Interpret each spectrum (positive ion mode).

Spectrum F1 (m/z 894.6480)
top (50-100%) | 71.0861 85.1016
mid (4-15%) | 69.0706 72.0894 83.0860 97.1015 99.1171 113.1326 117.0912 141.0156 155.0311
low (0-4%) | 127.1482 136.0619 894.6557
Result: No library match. Formula: undetermined. By mass alone: 117.0912 C6H13O2+, 99.1171 C7H15+, 85.1016 C6H13+, 83.0860 C6H11+, 71.0861 C5H11+. Elutes at 13.1 min.

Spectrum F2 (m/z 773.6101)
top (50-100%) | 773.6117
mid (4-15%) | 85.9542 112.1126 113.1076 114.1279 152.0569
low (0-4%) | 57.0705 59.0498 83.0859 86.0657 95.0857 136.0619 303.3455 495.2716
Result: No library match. Formula: undetermined. By mass alone: 114.1279 C7H16N+, 113.1076 C6H13N2+, 112.1126 C7H14N+, 95.0857 C7H11+, 83.0859 C6H11+. Elutes at 13.1 min.

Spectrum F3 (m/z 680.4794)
top (50-100%) | 439.2026 [C26H32O4P+] 495.2653 [C30H40O4P+] 551.3280 [C34H48O4P+]
high (15-50%) | 57.0699 [C4H9+ (*C(C)(C)C)] 327.0777 [C18H16O4P+] 383.1401 [C22H24O4P+] 440.2063 496.2687 552.3313 607.3904 [C38H56O4P+] 608.3932
mid (4-15%) | 384.1439 497.2725 663.4531 [C42H64O4P+]
Result: Likely Tris(2,4-di-tert-butylphenyl)phosphate, CC(C)(C)c1ccc(OP(=O)(Oc2ccc(C(C)(C)C)cc2C(C)(C)C)Oc2ccc(C(C)(C)C)cc2C(C)(C)C)c(C(C)(C)C)c1 (C42H63O4P, [M+NH4]+). Likely class: Organic phosphoric acids and derivatives. Confidence 0.85. Elutes at 13.0 min.
Ranked candidates for C42H63O4P [M+NH4]+: Tris(2,4-di-tert-butylphenyl)phosphate, CC(C)(C)c1ccc(OP(=O)(Oc2ccc(C(C)(C)C)cc2C(C)(C)C)Oc2ccc(C(C)(C)C)cc2C(C)(C)C)c(C(C)(C)C)c1 (85%); not listed (15%)

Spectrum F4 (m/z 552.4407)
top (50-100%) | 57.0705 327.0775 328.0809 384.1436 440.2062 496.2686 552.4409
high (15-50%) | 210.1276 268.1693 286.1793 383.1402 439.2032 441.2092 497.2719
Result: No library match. Formula: undetermined. Elutes at 13.1 min.

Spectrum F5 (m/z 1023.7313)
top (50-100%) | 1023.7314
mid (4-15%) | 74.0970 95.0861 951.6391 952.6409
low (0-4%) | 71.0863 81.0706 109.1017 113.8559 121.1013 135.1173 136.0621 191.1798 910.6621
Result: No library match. Formula: undetermined. By mass alone: 109.1017 C8H13+, 95.0861 C7H11+. Elutes at 13.3 min.

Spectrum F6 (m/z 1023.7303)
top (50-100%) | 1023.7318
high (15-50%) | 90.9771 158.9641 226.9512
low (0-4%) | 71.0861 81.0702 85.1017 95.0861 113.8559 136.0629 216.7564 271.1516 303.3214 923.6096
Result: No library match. Formula: undetermined. By mass alone: 95.0861 C7H11+, 85.1017 C6H13+, 81.0702 C6H9+. Elutes at 13.0 min.

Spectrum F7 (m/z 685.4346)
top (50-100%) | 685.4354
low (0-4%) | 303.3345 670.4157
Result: Ion formula C42H63NaO4P+; adduct and structure open. Another ion of the same compound would help confirm this. Elutes at 13.1 min.

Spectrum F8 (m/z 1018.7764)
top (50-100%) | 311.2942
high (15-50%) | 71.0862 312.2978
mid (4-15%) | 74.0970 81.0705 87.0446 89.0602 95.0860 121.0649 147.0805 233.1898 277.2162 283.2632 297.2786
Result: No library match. Formula: undetermined. By mass alone: 121.0649 C8H9O+, 95.0860 C7H11+, 89.0602 C4H9O2+, 87.0446 C4H7O2+. Elutes at 13.2 min.

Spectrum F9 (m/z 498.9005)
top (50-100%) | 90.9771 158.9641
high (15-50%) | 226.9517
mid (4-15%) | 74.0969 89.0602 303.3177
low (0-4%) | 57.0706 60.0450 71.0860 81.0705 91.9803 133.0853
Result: Reads as salt cluster ion (C7H3O10F6Na6+). Confidence 0.96. Elutes at 13.2 min.

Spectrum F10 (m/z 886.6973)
top (50-100%) | 311.2941 [C20H39O2+]
high (15-50%) | 283.2629 [C18H35O2+] 312.2974
mid (4-15%) | 71.0861 [C5H11+] 74.0970 81.0704 [C6H9+] 87.0445 [C4H7O2+] 89.0600 95.0858 [C7H11+] 121.0647 [C8H9O+] 233.1897 [C16H25O+] 277.2161 [C18H29O2+] 284.2664 297.2784 [C19H37O2+]
Result: [M+NH4]+ of C50H92O11; a weak lead is CCCCCCCCCCCCCCCCCC(=O)OCCOCCOCCOCCOCCOCCOCCOCCOCCOc1ccc(CCCCCCCC)cc1 or something close to it. Confidence 0.51. Elutes at 13.3 min.
Ranked candidates for C50H92O11 [M+NH4]+: CCCCCCCCCCCCCCCCCC(=O)OCCOCCOCCOCCOCCOCCOCCOCCOCCOc1ccc(CCCCCCCC)cc1 (41%); not listed (59%)

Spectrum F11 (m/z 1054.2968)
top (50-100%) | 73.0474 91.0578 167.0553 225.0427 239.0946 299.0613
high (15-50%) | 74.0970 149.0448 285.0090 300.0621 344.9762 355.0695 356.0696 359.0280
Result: Reads as siloxane background ion. Confidence 0.95. Elutes at 13.3 min.

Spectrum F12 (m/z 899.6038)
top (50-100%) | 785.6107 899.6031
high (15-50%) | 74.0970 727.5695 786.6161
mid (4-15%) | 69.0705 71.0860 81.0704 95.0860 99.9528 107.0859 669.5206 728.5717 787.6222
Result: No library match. Formula: undetermined. By mass alone: 107.0859 C8H11+, 95.0860 C7H11+, 81.0704 C6H9+, 71.0860 C5H11+. Elutes at 13.2 min.

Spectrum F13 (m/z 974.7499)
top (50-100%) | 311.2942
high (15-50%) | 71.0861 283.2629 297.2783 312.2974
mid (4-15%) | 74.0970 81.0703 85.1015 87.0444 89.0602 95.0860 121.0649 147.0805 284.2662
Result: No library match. Formula: undetermined. By mass alone: 121.0649 C8H9O+, 95.0860 C7H11+, 89.0602 C4H9O2+, 87.0444 C4H7O2+, 85.1015 C6H13+, 81.0703 C6H9+, 74.0970 C4H12N+, 71.0861 C5H11+. Elutes at 13.2 min.

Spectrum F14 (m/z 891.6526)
top (50-100%) | 891.6538 [precursor]
high (15-50%) | 74.0970
mid (4-15%) | 71.0861 [C5H11+] 81.0706 [C6H9+] 85.1018 [C6H13+] 93.0703 [C7H9+] 95.0860 [C7H11+] 109.1016 [C8H13+] 136.0618 191.1790 [C14H23+]
low (0-4%) | 69.0706 [C5H9+] 99.0690 121.1009 150.0772
Result: Tentative composition C50H92NaO11+. Another ion of the same compound would help confirm this. Confidence 0.81. Elutes at 13.3 min.

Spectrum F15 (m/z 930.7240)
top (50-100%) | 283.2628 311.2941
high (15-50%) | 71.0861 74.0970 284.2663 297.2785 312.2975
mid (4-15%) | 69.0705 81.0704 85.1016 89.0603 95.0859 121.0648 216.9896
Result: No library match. Formula: undetermined. By mass alone: 121.0648 C8H9O+, 95.0859 C7H11+, 85.1016 C6H13+, 81.0704 C6H9+, 74.0970 C4H12N+. Elutes at 13.2 min.

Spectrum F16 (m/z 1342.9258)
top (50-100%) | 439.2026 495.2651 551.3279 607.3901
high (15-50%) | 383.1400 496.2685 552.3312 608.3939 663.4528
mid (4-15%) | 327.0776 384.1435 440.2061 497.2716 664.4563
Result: Ion formula C84H130NO8P2+; adduct and structure open. Another ion of the same compound would help confirm this. Elutes at 13.1 min.

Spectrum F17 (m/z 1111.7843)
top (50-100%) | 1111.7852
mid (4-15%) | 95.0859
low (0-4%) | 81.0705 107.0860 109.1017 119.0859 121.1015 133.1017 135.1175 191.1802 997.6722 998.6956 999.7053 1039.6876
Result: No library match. Formula: undetermined. By mass alone: 119.0859 C9H11+, 109.1017 C8H13+, 107.0860 C8H11+, 95.0859 C7H11+. Elutes at 13.2 min.

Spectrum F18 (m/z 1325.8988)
top (50-100%) | 439.2029 [C26H32O4P+] 495.2654 551.3283
high (15-50%) | 327.0779 [C18H16O4P+] 383.1404 [C22H24O4P+] 440.2066 496.2691 552.3314 607.3905
mid (4-15%) | 136.0617 384.1438 497.2710 608.3934 663.4506
Result: Likely Tris(2,4-di-tert-butylphenyl)phosphate, CC(C)(C)c1ccc(OP(=O)(Oc2ccc(C(C)(C)C)cc2C(C)(C)C)Oc2ccc(C(C)(C)C)cc2C(C)(C)C)c(C(C)(C)C)c1 (C42H63O4P, [2M+H]+). Likely class: Organic phosphoric acids and derivatives. Another ion of the same compound would help confirm this. Confidence 0.77. Elutes at 13.1 min.

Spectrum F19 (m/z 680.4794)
top (50-100%) | 439.2028 [C26H32O4P+] 495.2655 [C30H40O4P+] 551.3280 [C34H48O4P+]
high (15-50%) | 57.0706 [C4H9+ (*C(C)(C)C)] 327.0779 [C18H16O4P+] 383.1403 [C22H24O4P+] 440.2057 496.2687 552.3319 607.3913 [C38H56O4P+]
mid (4-15%) | 384.1438 497.2701 608.3940 663.4522
Result: Likely Tris(2,4-di-tert-butylphenyl)phosphate, CC(C)(C)c1ccc(OP(=O)(Oc2ccc(C(C)(C)C)cc2C(C)(C)C)Oc2ccc(C(C)(C)C)cc2C(C)(C)C)c(C(C)(C)C)c1 (C42H63O4P, [M+NH4]+). Likely class: Organic phosphoric acids and derivatives. Confidence 0.85. Elutes at 13.1 min.
Ranked candidates for C42H63O4P [M+NH4]+: Tris(2,4-di-tert-butylphenyl)phosphate, CC(C)(C)c1ccc(OP(=O)(Oc2ccc(C(C)(C)C)cc2C(C)(C)C)Oc2ccc(C(C)(C)C)cc2C(C)(C)C)c(C(C)(C)C)c1 (85%); not listed (15%)

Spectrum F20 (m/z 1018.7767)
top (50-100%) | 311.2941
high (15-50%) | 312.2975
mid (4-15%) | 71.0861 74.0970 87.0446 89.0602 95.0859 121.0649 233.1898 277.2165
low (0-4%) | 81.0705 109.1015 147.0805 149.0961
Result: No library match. Formula: undetermined. By mass alone: 89.0602 C4H9O2+, 74.0970 C4H12N+. Elutes at 13.2 min.

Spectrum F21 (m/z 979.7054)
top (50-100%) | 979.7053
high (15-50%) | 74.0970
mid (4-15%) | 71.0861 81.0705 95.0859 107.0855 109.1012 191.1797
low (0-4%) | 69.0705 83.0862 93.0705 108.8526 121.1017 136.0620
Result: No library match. Formula: undetermined. By mass alone: 109.1012 C8H13+, 107.0855 C8H11+, 95.0859 C7H11+. Elutes at 13.2 min.

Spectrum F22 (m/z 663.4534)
top (50-100%) | 383.1402 [C22H24O4P+] 439.2027 [C26H32O4P+] 495.2654 [C30H40O4P+]
high (15-50%) | 57.0705 [C4H9+] 327.0777 [C18H16O4P+] 440.2062 496.2688 551.3282 [C34H48O4P+] 552.3315
mid (4-15%) | 328.0811 384.1438 497.2719 607.3904 [C38H56O4P+] 608.3938
Result: [M+H]+ of C42H63O4P; probably Tris(2,4-di-tert-butylphenyl)phosphate, CC(C)(C)c1ccc(OP(=O)(Oc2ccc(C(C)(C)C)cc2C(C)(C)C)Oc2ccc(C(C)(C)C)cc2C(C)(C)C)c(C(C)(C)C)c1 or a near isomer. Likely class: Organic phosphoric acids and derivatives. Confidence 0.77. Elutes at 13.2 min.
Ranked candidates for C42H63O4P [M+H]+: Tris(2,4-di-tert-butylphenyl)phosphate, CC(C)(C)c1ccc(OP(=O)(Oc2ccc(C(C)(C)C)cc2C(C)(C)C)Oc2ccc(C(C)(C)C)cc2C(C)(C)C)c(C(C)(C)C)c1 (45%); not listed (55%)

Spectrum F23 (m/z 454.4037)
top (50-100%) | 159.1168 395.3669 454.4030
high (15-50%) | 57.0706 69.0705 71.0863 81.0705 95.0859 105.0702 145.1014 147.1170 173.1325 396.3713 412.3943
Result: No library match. Formula: undetermined. Mass differences fit C2H2O to 412.3943. By mass alone: 105.0702 C8H9+, 95.0859 C7H11+. Elutes at 13.1 min.

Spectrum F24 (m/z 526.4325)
top (50-100%) | 89.0602 133.0860
high (15-50%) | 57.0706 [C4H9+] 250.2525 [C17H32N+]
mid (4-15%) | 60.0451 71.0860 [C5H11+] 74.0970 81.0702 [C6H9+] 82.0657 85.1017 [C6H13+] 136.0618 177.1116 251.2559 268.2634 [C17H34NO+]
Result: Tentative composition C27H60NO8+. Confidence 0.62. Elutes at 13.2 min.
Ranked candidates for C27H56O8 [M+NH4]+: CCCCCCCCCCCCCOCCOCCOCCOCCOCCOCCOCCO (24%); CC(C)CCCCCCCCCCOCCOCCOCCOCCOCCOCCOCCO (3%); CCCCCCCCCCCC(C)OCCOCCOCCOCCOCCOCCOCCO (in silico) (3%); not listed (70%)

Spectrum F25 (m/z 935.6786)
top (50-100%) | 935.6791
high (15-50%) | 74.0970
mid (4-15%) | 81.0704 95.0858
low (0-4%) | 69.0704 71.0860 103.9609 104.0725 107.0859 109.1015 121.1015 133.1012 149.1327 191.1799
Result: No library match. Formula: undetermined. By mass alone: 149.1327 C11H17+, 109.1015 C8H13+, 107.0859 C8H11+, 95.0858 C7H11+, 81.0704 C6H9+, 71.0860 C5H11+, 69.0704 C5H9+. Elutes at 13.2 min.

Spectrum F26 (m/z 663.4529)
top (50-100%) | 383.1401 [C22H24O4P+] 439.2026 [C26H32O4P+] 495.2653 [C30H40O4P+]
high (15-50%) | 57.0705 [C4H9+] 327.0776 [C18H16O4P+] 440.2061 496.2686 551.3279 [C34H48O4P+] 552.3314
mid (4-15%) | 328.0809 384.1436 497.2715 607.3907 [C38H56O4P+] 608.3936
Result: [M+H]+ of C42H63O4P; probably Tris(2,4-di-tert-butylphenyl)phosphate, CC(C)(C)c1ccc(OP(=O)(Oc2ccc(C(C)(C)C)cc2C(C)(C)C)Oc2ccc(C(C)(C)C)cc2C(C)(C)C)c(C(C)(C)C)c1 or a near isomer. Likely class: Organic phosphoric acids and derivatives. Confidence 0.77. Elutes at 13.1 min.
Ranked candidates for C42H63O4P [M+H]+: Tris(2,4-di-tert-butylphenyl)phosphate, CC(C)(C)c1ccc(OP(=O)(Oc2ccc(C(C)(C)C)cc2C(C)(C)C)Oc2ccc(C(C)(C)C)cc2C(C)(C)C)c(C(C)(C)C)c1 (45%); not listed (55%)

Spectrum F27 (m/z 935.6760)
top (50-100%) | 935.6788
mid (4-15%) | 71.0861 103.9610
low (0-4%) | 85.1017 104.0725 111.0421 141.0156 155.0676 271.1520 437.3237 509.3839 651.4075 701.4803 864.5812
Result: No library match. Formula: undetermined. By mass alone: 85.1017 C6H13+, 71.0861 C5H11+. Elutes at 13.1 min.

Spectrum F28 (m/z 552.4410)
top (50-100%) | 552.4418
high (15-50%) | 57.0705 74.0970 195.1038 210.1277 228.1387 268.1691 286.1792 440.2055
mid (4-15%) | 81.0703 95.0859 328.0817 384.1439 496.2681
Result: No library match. Formula: undetermined. By mass alone: 95.0859 C7H11+, 81.0703 C6H9+, 74.0970 C4H12N+. Elutes at 13.2 min.

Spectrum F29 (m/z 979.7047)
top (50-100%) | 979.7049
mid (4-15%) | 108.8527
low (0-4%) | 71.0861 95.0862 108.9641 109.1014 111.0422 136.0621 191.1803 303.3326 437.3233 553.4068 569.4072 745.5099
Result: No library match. Formula: undetermined. By mass alone: 109.1014 C8H13+. Elutes at 13.1 min.

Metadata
Source given for the study: environmental samples
Instrument: Q Exactive HF
Preparation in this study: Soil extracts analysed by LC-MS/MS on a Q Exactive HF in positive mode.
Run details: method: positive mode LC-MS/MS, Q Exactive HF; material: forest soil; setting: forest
Dataset: Tuebingen Forest Soil Meta-Metabolome
